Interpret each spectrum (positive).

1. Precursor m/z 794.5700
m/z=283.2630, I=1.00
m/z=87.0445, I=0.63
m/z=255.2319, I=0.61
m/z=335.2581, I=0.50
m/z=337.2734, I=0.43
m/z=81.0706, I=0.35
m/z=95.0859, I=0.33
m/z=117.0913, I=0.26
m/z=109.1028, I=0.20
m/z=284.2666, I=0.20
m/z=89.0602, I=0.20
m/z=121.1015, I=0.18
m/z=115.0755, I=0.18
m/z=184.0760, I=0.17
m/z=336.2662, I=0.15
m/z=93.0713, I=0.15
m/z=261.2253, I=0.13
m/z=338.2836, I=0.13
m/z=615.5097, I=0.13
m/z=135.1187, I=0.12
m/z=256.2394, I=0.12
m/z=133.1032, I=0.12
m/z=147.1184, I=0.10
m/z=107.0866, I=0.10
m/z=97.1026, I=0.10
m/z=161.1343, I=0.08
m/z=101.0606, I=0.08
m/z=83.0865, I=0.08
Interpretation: Fragments with one fitting formula: 121.1015 C9H13+, 117.0913 C6H13O2+, 115.0755 C6H11O2+, 101.0606 C5H9O2+, 95.0859 C7H11+, 89.0602 C4H9O2+, 87.0445 C4H7O2+, 81.0706 C6H9+. Observed at 396 s.

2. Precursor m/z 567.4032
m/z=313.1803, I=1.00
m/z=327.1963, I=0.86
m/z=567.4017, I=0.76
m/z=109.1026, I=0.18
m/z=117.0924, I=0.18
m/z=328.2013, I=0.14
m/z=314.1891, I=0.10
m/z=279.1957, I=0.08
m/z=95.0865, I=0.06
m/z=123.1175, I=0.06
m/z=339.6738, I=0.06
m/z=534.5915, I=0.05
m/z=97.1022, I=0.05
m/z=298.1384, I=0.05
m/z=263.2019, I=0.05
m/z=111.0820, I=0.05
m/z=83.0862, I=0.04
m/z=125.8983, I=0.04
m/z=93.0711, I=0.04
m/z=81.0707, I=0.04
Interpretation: Fragments with one fitting formula: 123.1175 C9H15+. Candidate ion formulas, none certain: C36H55O5+ (score 0.26, explains 53%). Observed at 413 s.

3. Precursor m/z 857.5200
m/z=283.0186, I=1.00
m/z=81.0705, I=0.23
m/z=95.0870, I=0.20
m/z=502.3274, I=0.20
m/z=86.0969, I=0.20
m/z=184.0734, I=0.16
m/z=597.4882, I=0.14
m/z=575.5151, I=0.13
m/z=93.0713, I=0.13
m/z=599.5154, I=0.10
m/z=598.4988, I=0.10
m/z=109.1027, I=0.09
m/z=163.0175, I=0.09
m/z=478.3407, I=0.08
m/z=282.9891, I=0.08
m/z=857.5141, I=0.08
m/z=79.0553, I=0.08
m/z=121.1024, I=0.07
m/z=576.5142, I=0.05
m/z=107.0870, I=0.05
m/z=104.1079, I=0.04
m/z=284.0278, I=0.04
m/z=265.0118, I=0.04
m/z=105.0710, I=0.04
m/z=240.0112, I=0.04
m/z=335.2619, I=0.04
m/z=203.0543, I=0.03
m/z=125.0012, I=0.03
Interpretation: Fragments with one fitting formula: 86.0969 C5H12N+, 81.0705 C6H9+. Observed at 468 s.

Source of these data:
Source: Zea mays
Acquired on: Q-Exactive
Sample: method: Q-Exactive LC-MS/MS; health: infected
Study: 3D-Maize I
MassIVE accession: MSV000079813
